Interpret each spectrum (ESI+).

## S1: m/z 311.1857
**Abundant (50-100%)** 109.065 [C7H9O+] 181.050 [C9H9O4+]
**Less abundant (15-50%)** 153.055 [C8H9O3+]
**Low abundance (0-15%)** 79.055 [C6H7+] 81.071 [C6H9+] 95.086 97.065 109.102 125.060 [C7H9O2+] 135.045 137.060 [C8H9O2+] 155.071 [C8H11O3+] 171.066 [C8H11O4+] 184.890 199.061 [C9H11O5+]
Call: Ion C17H27O5+, likely [M+H]+ of C17H26O5; structure open. Observed at 10.2 min.
Chance of each structure for C17H26O5 [M+H]+: CC(C)COC(=O)C1=C(C(=O)OCC(C)C)C2(C)CCC1O2 (0.11) | dibutyl 3-oxatricyclo[3.2.1.02,4]octane-6,7-dicarboxylate, CCCCOC(=O)C1C2CC(C3OC23)C1C(=O)OCCCC (0.05) | something else (0.84)

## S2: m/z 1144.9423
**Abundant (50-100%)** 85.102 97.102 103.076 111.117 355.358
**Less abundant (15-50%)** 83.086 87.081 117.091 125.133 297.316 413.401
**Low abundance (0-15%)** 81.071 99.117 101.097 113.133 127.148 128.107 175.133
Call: Small ions: 128.107 C7H14NO+, 127.148 C9H19+, 125.133 C9H17+, 117.091 C6H13O2+, 113.133 C8H17+, 111.117 C8H15+, 103.076 C5H11O2+, 101.097 C6H13O+, 99.117 C7H15+, 97.102 C7H13+, 87.081 C5H11O+, 85.102 C6H13+, 83.086 C6H11+, 81.071 C6H9+. Observed at 10.8 min.

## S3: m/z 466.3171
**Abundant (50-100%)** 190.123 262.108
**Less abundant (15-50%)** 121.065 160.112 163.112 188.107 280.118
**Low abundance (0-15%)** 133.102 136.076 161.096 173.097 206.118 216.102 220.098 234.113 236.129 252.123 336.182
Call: Candidate ion formulas, none certain: C26H44NO6+ (score 0.79, explains 85%). If C26H44NO6+: main product ions: 336.182 C18H26NO5+, 280.118 C14H18NO5+, 252.123 C13H18NO4+, 236.129 C13H18NO3+, 234.113 C13H16NO3+, 220.098 C12H14NO3+, 216.102 C13H14NO2+, 190.123 C12H16NO+, 188.107 C12H14NO+, 173.097 C12H13O+, 163.112 C11H15O+, 161.096 C11H13O+, 160.112 C11H14N+, 136.076 C8H10NO+, 133.102 C10H13+, 121.065 C8H9O+. Observed at 10.3 min.

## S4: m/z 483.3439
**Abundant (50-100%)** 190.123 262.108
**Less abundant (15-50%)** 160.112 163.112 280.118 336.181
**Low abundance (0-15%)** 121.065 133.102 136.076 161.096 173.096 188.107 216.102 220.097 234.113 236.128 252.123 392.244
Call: Candidate ion formulas, none certain: C26H47N2O6+ (score 0.51, explains 80%). If right, neutral C26H43NO6, [M+NH4]+. If C26H47N2O6+: peaks explained: 262.108 C14H16NO4+, 252.123 C13H18NO4+, 236.128 C13H18NO3+, 234.113 C13H16NO3+, 220.097 C12H14NO3+, 190.123 C12H16NO+, 188.107 C12H14NO+, 173.096 C12H13O+, 163.112 C11H15O+, 160.112 C11H14N+, 136.076 C8H10NO+, 133.102 C10H13+, 121.065 C8H9O+. Observed at 10.2 min.

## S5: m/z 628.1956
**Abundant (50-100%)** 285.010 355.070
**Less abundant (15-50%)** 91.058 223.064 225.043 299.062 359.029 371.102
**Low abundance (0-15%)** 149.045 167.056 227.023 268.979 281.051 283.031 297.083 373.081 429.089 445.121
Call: Likely siloxane background ion. Observed at 10.7 min.

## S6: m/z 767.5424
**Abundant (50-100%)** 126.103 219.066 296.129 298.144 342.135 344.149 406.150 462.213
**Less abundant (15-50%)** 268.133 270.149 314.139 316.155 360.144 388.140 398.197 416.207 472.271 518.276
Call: Small ions: 126.103 C6H12N3+. Observed at 10.7 min.

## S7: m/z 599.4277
**Abundant (50-100%)** 230.118 [C14H16NO2+] 232.134 [C14H18NO2+] 276.123 [C15H18NO4+] 322.129 [C16H20NO6+]
**Less abundant (15-50%)** 169.050 [C8H9O4+] 204.139 [C13H18NO+] 294.134 [C15H20NO5+] 304.118 [C16H18NO5+] 378.191
**Low abundance (0-15%)** 136.076 [C8H10NO+] 202.123 [C13H16NO+] 203.107 [C13H15O2+] 248.128 [C14H18NO3+] 258.113 [C15H16NO3+] 260.128 [C15H18NO3+] 278.139 [C15H20NO4+] 332.186 508.327
Call: Best ion formula, uncertain: C32H59N2O8+. This ion alone may not settle the call. Observed at 10.5 min.

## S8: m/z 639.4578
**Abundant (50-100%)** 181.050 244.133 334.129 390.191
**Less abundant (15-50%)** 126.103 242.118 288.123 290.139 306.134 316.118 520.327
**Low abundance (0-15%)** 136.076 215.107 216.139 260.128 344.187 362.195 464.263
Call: Small ions: 136.076 C8H10NO+, 126.103 C6H12N3+. Observed at 10.5 min.

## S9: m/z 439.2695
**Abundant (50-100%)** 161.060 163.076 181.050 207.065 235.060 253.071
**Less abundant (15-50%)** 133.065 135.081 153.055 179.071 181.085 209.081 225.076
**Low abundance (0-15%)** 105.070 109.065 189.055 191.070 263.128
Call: Candidate ion formulas, none certain: C24H39O7+ (score 0.76, explains 96%). If right, neutral C24H38O7, [M+H]+. If C24H39O7+: fragments: 263.128 C15H19O4+, 253.071 C12H13O6+, 235.060 C12H11O5+, 225.076 C11H13O5+, 209.081 C11H13O4+, 207.065 C11H11O4+, 191.070 C11H11O3+, 189.055 C11H9O3+, 181.050 C9H9O4+, 179.071 C10H11O3+, 163.076 C10H11O2+, 161.060 C10H9O2+, 153.055 C8H9O3+, 135.081 C9H11O+, 133.065 C9H9O+, 109.065 C7H9O+, 105.070 C8H9+. Observed at 10.6 min.

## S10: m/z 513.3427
**Abundant (50-100%)** 163.075 [C10H11O2+] 181.050 [C9H9O4+] 207.065 [C11H11O4+] 253.071 [C12H13O6+]
**Less abundant (15-50%)** 135.081 [C9H11O+] 161.060 [C10H9O2+] 179.071 [C10H11O3+] 181.085 209.081 [C11H13O4+] 225.076 [C11H13O5+] 235.060 [C12H11O5+] 309.133
**Low abundance (0-15%)** 133.065 [C9H9O+] 153.055 [C8H9O3+] 189.055 [C11H9O3+] 191.070 [C11H11O3+] 263.128 [C15H19O4+] 281.139 [C15H21O5+]
Call: Ion C28H49O8+, likely [M+H]+ of C28H48O8; structure open. Observed at 10.6 min.

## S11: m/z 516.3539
**Abundant (50-100%)** 149.060 [C9H9O2+] 221.045 [C11H9O5+] 239.055 [C11H11O6+] 351.181
**Less abundant (15-50%)** 125.024 [C6H5O3+] 179.034 [C9H7O4+] 193.050 [C10H9O4+] 195.065 [C10H11O4+] 251.128 [C14H19O4+] 295.118 425.254
**Low abundance (0-15%)** 115.039 [C5H7O3+] 151.039 [C8H7O3+] 165.055 [C9H9O3+] 177.055 [C10H9O3+] 181.086 [C10H13O3+] 211.060 [C10H11O5+] 277.107 [C15H17O5+]
Call: Best ion formula, uncertain: C27H50NO8+. Observed at 10.5 min.

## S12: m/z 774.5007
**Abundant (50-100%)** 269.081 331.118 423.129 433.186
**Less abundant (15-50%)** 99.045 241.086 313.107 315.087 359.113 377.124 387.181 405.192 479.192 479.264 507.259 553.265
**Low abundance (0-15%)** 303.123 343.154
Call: Small ions: 99.045 C5H7O2+. Observed at 10.5 min.

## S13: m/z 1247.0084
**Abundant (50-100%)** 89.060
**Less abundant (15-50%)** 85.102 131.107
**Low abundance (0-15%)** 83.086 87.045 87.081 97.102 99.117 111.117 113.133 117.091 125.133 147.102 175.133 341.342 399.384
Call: Small ions: 131.107 C7H15O2+, 117.091 C6H13O2+, 111.117 C8H15+, 97.102 C7H13+, 89.060 C4H9O2+, 87.045 C4H7O2+, 85.102 C6H13+, 83.086 C6H11+. Commonly read as 89.060 (polyethylene glycol unit), though other structures fit. Observed at 10.8 min.

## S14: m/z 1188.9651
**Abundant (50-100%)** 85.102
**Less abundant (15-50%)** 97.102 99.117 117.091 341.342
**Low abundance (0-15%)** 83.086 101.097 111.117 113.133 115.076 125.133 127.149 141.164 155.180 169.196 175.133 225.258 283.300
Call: Small ions: 141.164 C10H21+, 117.091 C6H13O2+, 113.133 C8H17+, 111.117 C8H15+, 101.097 C6H13O+, 99.117 C7H15+, 97.102 C7H13+, 85.102 C6H13+, 83.086 C6H11+. Observed at 10.8 min.

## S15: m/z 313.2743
**Abundant (50-100%)** 313.274 [C19H37O3+ precursor]
**Less abundant (15-50%)** 85.102 [C6H13+] 95.086 [C7H11+]
**Low abundance (0-15%)** 81.071 [C6H9+] 83.086 [C6H11+] 89.060 97.102 [C7H13+] 103.076 [C5H11O2+] 109.065 [C7H9O+] 109.102 [C8H13+] 121.102 [C9H13+] 123.117 [C9H15+] 137.133 [C10H17+] 151.149 [C11H19+] 239.237 [C16H31O+ (loss of C3H6O2)] 257.247 277.216 295.229
Call: Probably MG 16:0, C19H38O4, as [M+H-H2O]+. Observed at 10.2 min.

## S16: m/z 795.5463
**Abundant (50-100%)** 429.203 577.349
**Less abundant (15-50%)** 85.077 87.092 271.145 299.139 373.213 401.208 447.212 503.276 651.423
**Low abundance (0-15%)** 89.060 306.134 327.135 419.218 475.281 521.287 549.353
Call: Small ions: 89.060 C4H9O2+, 87.092 C4H11N2+, 85.077 C4H9N2+. Observed at 10.7 min.

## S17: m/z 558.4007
**Abundant (50-100%)** 181.050 [C9H9O4+] 253.071 [C12H13O6+]
**Less abundant (15-50%)** 163.076 [C10H11O2+] 207.065 [C11H11O4+] 209.081 [C11H13O4+] 225.076 235.060 [C12H11O5+] 309.134 439.269
**Low abundance (0-15%)** 135.081 [C9H11O+] 153.055 [C8H9O3+] 161.060 [C10H9O2+] 179.071 [C10H11O3+] 181.085 191.071 [C11H11O3+] 263.128 281.139 [C15H21O5+] 383.208
Call: [M+NH4]+ of C30H52O8; a weak lead is tetrapentyl cyclohexane-1,2,4,5-tetracarboxylate, CCCCCOC(=O)C1CC(C(=O)OCCCCC)C(C(=O)OCCCCC)CC1C(=O)OCCCCC or something close to it. Class: Carboxylic acids and derivatives. Observed at 10.6 min.

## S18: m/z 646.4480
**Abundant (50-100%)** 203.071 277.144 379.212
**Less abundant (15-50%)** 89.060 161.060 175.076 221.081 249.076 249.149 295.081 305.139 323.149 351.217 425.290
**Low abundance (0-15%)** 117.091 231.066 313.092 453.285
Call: Small ions: 117.091 C6H13O2+, 89.060 C4H9O2+. Commonly read as 89.060 (polyethylene glycol unit), though other structures fit. Candidate ion formulas, none certain: C34H65NO8P+ (score 0.12, explains 92%). Observed at 10.7 min.

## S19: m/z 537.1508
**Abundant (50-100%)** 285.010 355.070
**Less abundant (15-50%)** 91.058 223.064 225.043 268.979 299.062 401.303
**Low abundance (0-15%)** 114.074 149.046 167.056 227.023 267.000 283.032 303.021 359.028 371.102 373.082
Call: Likely siloxane background ion. Observed at 10.4 min.

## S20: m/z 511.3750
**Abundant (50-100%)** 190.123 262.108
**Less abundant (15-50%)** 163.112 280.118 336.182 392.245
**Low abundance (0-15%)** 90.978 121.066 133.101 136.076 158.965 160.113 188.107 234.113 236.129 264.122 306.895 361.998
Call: Candidate ion formulas, none certain: C28H51N2O6+ (score 0.56, explains 65%). If C28H51N2O6+: fragments: 280.118 C14H18NO5+, 262.108 C14H16NO4+, 236.129 C13H18NO3+, 234.113 C13H16NO3+, 190.123 C12H16NO+, 188.107 C12H14NO+, 163.112 C11H15O+, 160.113 C11H14N+, 136.076 C8H10NO+, 133.101 C10H13+, 121.066 C8H9O+. Observed at 10.2 min.

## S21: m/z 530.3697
**Abundant (50-100%)** 181.050 [C9H9O4+] 253.071 [C12H13O6+]
**Less abundant (15-50%)** 161.060 [C10H9O2+] 163.075 [C10H11O2+] 207.065 [C11H11O4+] 209.081 [C11H13O4+] 225.076 [C11H13O5+] 235.060 [C12H11O5+] 309.133
**Low abundance (0-15%)** 133.065 [C9H9O+] 135.081 [C9H11O+] 153.055 [C8H9O3+] 179.070 [C10H11O3+] 189.055 [C11H9O3+] 191.070 [C11H11O3+] 263.128 383.206 439.269
Call: Ion C28H52NO8+, likely [M+NH4]+ of C28H48O8; structure open. Observed at 10.6 min.

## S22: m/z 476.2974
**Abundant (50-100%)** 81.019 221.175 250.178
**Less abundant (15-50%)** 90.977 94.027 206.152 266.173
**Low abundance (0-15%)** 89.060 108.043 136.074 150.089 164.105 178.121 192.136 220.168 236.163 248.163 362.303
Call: Small ions: 89.060 C4H9O2+. Observed at 10.5 min.

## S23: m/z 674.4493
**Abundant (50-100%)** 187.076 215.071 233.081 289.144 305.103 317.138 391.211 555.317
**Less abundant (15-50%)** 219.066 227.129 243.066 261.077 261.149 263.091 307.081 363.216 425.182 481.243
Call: Not annotated. Observed at 10.3 min.

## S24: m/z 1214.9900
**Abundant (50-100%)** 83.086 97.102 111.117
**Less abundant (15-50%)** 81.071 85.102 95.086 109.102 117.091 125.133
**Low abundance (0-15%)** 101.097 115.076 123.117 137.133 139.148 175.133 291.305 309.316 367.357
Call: Small ions: 137.133 C10H17+, 125.133 C9H17+, 123.117 C9H15+, 117.091 C6H13O2+, 111.117 C8H15+, 109.102 C8H13+, 97.102 C7H13+, 95.086 C7H11+, 85.102 C6H13+, 83.086 C6H11+, 81.071 C6H9+. Observed at 10.9 min.

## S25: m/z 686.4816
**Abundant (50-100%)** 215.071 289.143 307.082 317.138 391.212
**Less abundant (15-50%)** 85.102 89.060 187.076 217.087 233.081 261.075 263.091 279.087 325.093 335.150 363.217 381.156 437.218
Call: Small ions: 89.060 C4H9O2+, 85.102 C6H13+. Commonly read as 89.060 (polyethylene glycol unit), though other structures fit. Observed at 10.8 min.

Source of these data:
Species: Mus musculus
Acquired on: Q Exactive
Study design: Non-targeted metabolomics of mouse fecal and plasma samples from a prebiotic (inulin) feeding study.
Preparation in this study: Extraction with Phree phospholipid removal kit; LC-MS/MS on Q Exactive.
Material: plasma
Extract: Phree phospholipid removal kit
Treatment: inulin prebiotic
Title: Plasma and Fecal Samples
MassIVE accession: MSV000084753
